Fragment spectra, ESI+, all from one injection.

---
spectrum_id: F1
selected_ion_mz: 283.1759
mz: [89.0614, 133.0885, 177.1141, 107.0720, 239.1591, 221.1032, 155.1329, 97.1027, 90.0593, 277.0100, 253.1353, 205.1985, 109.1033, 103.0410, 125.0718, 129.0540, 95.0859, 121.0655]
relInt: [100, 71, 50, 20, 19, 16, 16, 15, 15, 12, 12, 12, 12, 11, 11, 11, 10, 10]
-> Small ions: 125.0718 C6H9N2O+. No formula scored well. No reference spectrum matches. Eluted at 0.6 min.

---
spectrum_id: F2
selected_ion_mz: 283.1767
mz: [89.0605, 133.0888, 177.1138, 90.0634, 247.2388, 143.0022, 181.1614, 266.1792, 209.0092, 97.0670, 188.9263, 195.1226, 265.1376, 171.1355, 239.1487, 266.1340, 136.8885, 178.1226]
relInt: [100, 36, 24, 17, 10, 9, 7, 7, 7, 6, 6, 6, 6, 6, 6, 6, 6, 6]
label: ["C4H9O2+", null, "C8H17O4+", null, null, null, null, null, null, null, null, "C8H19O5+ loss of C4H8O2", null, null, null, null, null, null]
-> [M+H]+ of C12H26O7; best candidate, uncertain: Hexaethylene glycol, OCCOCCOCCOCCOCCOCCO. This scan alone may not settle the call. Estimated probability 0.51. Eluted at 0.6 min.
Structure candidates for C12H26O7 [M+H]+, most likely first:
- 0.51 Hexaethylene glycol, OCCOCCOCCOCCOCCOCCO
- 0.49 not listed

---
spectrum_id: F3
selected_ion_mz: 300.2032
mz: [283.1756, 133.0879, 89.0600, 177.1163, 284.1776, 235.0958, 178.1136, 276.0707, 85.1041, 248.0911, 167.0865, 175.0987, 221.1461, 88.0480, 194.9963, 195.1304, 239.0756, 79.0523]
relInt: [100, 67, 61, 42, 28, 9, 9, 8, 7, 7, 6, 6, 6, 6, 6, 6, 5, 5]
label: ["C12H27O7+ loss of NH3", null, "C4H9O2+", null, null, null, null, null, null, null, null, null, null, null, null, null, null, null]
-> [M+NH4]+ of C12H26O7; best candidate, uncertain: Hexaethylene glycol, OCCOCCOCCOCCOCCOCCO. This scan alone may not settle the call. Estimated probability 0.54. Eluted at 0.7 min.
Structure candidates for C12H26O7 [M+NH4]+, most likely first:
- 0.54 Hexaethylene glycol, OCCOCCOCCOCCOCCOCCO
- 0.46 not listed

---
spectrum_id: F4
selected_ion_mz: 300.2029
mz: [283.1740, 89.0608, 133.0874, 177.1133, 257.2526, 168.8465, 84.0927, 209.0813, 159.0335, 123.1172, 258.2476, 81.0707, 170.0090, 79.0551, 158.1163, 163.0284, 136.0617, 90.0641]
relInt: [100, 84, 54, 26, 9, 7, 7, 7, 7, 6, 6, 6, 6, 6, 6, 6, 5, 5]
label: [null, "C4H9O2+", "C6H13O3+", null, null, null, null, null, null, "C9H15+", null, "C6H9+", null, "C6H7+", null, null, null, null]
-> Ion formula probably C12H30NO7+. This scan alone may not settle the call. Estimated probability 0.87. Eluted at 0.6 min.

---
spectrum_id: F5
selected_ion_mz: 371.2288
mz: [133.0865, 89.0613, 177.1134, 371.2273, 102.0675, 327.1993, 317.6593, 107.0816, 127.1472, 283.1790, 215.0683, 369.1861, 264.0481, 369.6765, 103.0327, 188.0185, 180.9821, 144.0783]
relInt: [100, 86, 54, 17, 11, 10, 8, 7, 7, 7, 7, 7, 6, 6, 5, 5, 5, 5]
label: ["C6H13O3+", null, "C8H17O4+", "C16H35O9+ (precursor)", null, null, null, null, null, null, null, null, null, null, null, null, null, null]
-> Ion formula C16H35O9+; adduct and structure open. This scan alone may not settle the call. Estimated probability 0.96. Eluted at 0.6 min.

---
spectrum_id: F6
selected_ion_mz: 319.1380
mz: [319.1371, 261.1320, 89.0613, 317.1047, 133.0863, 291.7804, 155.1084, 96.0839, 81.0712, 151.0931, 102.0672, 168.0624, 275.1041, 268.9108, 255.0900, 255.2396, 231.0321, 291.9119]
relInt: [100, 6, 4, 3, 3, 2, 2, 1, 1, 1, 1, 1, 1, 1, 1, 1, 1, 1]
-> Small ions: 155.1084 C9H15O2+, 81.0712 C6H9+. No formula scored well. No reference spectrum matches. Eluted at 0.6 min.

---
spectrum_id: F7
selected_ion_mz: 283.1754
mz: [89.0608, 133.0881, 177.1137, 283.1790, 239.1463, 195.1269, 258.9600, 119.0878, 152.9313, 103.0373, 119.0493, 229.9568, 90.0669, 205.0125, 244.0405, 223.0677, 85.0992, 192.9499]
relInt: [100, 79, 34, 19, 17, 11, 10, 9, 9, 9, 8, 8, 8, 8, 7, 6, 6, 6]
label: ["C4H9O2+", null, "C8H17O4+", "C12H27O7+ (precursor)", null, null, null, null, null, null, "C8H7O+", null, null, null, null, null, null, null]
-> [M+H]+ of C12H26O7; best candidate, uncertain: Hexaethylene glycol, OCCOCCOCCOCCOCCOCCO. This scan alone may not settle the call. Estimated probability 0.54. Eluted at 0.6 min.
Structure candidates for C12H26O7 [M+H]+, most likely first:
- 0.54 Hexaethylene glycol, OCCOCCOCCOCCOCCOCCO
- 0.46 not listed

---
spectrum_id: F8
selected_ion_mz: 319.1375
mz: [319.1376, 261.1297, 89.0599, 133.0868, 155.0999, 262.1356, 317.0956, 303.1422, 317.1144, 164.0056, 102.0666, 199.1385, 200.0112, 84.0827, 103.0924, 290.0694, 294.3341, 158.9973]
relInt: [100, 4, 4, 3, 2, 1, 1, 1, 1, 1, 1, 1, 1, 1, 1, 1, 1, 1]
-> Small ions: 133.0868 C6H13O3+, 102.0666 C3H8N3O+, 89.0599 C4H9O2+. Often a marker: 133.0868 (polyethylene glycol unit), 89.0599 (polyethylene glycol unit); isomers are possible. No formula scored well. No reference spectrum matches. Eluted at 0.6 min.

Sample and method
Species: Homo sapiens
Acquired on: maXis
Extract: 90% ethanol-water
Material: feces (swab extract)
Data set: AMG Veg 500 09222016
Keywords: fecal, American Gut, plant eaters
